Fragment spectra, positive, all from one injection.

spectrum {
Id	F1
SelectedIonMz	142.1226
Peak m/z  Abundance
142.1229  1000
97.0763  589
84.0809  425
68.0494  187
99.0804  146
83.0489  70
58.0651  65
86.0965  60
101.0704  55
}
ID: Losses from the precursor: C3H9N to 83.0489. Likely formula C8H15NO ([M+H]+, ion C8H16NO+). tR 84 s.

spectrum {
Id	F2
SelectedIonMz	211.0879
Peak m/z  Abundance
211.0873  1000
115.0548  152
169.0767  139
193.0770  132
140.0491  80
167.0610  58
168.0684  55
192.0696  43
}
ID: Losses from the precursor: H2O to 193.0770, C2H2O to 169.0767. [M+H]+ of C13H10N2O; a weak lead is 1-acetyl beta carboline, CC(=O)c1nccc2c1[nH]c1ccccc12 or something close to it. tR 726 s.
Chance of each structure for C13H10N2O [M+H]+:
1-acetyl beta carboline, CC(=O)c1nccc2c1[nH]c1ccccc12 48%
1-(1H-perimidin-2-yl)ethanone, CC(=O)C1=Nc2cccc3cccc(c23)N1 6%
1-(9H-pyrido[3,4-b]indol-4-yl)ethanone, CC(=O)c1cncc2[nH]c3ccccc3c12 3%
not listed 43%

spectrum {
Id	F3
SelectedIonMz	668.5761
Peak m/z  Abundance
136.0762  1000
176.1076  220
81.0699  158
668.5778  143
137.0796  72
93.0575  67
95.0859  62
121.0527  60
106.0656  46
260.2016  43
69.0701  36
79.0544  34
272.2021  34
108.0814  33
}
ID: Best ion formula, uncertain: C47H74NO+. tR 1387 s.

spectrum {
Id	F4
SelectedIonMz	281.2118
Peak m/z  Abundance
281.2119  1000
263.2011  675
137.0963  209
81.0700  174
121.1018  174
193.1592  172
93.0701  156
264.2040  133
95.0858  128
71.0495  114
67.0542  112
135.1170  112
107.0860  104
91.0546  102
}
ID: Losses from the precursor: H2O to 263.2011. [M+H]+ of C17H28O3; a weak lead is 3-Methyl-5-propyl-2-furannonanoic acid, CCCc1cc(C)c(CCCCCCCCC(=O)O)o1 or something close to it. tR 1021 s.
Chance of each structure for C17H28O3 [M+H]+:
3-Methyl-5-propyl-2-furannonanoic acid, CCCc1cc(C)c(CCCCCCCCC(=O)O)o1 40%
CCCc1oc(CCCCCCCC(=O)O)c(C)c1C 3%
9-(4-methyl-5-propylfuran-2-yl)nonanoic acid, CCCc1oc(CCCCCCCCC(=O)O)cc1C 3%
not listed 54%

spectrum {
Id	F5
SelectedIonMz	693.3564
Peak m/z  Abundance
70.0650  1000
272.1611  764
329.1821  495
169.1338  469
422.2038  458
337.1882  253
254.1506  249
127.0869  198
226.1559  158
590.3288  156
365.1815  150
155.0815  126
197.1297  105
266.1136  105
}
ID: Likely formula C31H48N8O10 ([M+H]+, ion C31H49N8O10+). tR 479 s.
Chance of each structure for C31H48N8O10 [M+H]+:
CC(C)C(NC(=O)C1CCCN1C(=O)CNC(=O)C1CCC(=O)N1)C(=O)NCC(=O)N1CCCC1C(=O)NC(C(=O)NCC(=O)O)C(C)C (in silico) 14%
not listed 86%

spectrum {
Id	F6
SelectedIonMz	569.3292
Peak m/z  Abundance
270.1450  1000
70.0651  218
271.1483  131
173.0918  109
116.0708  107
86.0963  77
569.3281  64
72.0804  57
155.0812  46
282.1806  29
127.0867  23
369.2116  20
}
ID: Best ion formula, uncertain: C26H45N6O8+. tR 444 s.

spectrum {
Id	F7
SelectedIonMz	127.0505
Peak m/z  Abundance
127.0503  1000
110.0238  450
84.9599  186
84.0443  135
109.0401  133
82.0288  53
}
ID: Losses from the precursor: NH3 to 110.0238, H2O to 109.0401, HNCO to 84.0443, CH3NO to 82.0288. [M+H]+ of C5H6N2O2, probably Thymine, Cc1cnc(O)nc1O. Likely class: Diazines. tR 257 s.
Chance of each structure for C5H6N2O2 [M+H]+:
Thymine, Cc1cnc(O)nc1O 84%
not listed 16%

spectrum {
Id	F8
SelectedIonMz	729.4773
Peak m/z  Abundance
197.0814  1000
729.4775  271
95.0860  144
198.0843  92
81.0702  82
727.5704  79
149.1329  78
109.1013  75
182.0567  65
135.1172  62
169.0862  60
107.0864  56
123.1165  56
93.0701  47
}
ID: By mass alone: 149.1329 C11H17+, 95.0860 C7H11+, 81.0702 C6H9+. tR 1213 s.

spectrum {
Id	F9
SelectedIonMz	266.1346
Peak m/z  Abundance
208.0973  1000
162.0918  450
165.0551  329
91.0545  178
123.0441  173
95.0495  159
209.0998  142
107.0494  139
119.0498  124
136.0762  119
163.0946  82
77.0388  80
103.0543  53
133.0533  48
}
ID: By mass alone: 136.0762 C8H10NO+, 95.0495 C6H7O+. tR 246 s.

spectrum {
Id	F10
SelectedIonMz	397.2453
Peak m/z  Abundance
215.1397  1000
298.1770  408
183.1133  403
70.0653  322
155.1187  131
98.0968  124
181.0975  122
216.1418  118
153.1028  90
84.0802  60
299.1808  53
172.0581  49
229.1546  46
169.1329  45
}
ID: Likely formula C19H32N4O5 ([M+H]+, ion C19H33N4O5+). tR 426 s.
Chance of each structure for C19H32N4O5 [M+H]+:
CC=C(NC(=O)C(N)C(C)C)C(=O)N1CCCC1C(=O)NC(C(=O)O)C(C)C (in silico) 15%
not listed 85%

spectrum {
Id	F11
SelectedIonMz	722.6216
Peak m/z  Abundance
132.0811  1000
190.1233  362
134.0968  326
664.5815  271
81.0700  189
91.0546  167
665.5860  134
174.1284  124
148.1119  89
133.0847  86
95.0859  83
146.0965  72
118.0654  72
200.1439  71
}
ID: By mass alone: 134.0968 C9H12N+, 132.0811 C9H10N+, 81.0700 C6H9+. tR 1398 s.

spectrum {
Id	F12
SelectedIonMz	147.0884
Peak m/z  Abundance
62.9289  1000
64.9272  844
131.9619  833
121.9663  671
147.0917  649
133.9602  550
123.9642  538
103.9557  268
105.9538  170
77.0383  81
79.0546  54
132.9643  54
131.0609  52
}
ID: Reads as inorganic or metal-containing ion. tR 1524 s.

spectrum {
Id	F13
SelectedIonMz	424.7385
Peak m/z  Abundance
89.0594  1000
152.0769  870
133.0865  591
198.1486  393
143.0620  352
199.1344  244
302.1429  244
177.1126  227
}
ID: By mass alone: 133.0865 C6H13O3+, 89.0594 C4H9O2+. tR 639 s.

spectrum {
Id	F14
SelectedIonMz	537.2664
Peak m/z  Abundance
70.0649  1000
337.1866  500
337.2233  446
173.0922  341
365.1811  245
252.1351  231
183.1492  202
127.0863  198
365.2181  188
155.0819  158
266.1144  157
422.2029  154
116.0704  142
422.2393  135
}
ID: By mass alone: 173.0922 C7H13N2O3+, 116.0704 C5H10NO2+, 70.0649 C4H8N+. tR 448 s.

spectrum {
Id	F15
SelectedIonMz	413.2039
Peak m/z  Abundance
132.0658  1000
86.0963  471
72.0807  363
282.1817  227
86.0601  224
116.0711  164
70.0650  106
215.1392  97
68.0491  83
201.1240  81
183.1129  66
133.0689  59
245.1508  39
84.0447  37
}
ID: By mass alone: 132.0658 C5H10NO3+, 86.0963 C5H12N+, 72.0807 C4H10N+. Ranked ion formulas (unconfirmed): C18H29N4O7+ (93% of fragment height). tR 428 s.

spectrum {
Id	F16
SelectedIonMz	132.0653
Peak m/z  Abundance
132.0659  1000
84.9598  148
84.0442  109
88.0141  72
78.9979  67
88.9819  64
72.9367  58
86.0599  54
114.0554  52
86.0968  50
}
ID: Losses from the precursor: H2O to 114.0554, CH2O2 to 86.0599. Likely formula C5H9NO3 ([M+H]+, ion C5H10NO3+). tR 1773 s.

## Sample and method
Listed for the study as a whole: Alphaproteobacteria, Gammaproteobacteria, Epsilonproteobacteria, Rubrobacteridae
Instrument: maXis
This injection: material: bacterial cells; method: C18 reversed phase, positive ESI, maXis QToF; extract: acetone extract of biomass
Data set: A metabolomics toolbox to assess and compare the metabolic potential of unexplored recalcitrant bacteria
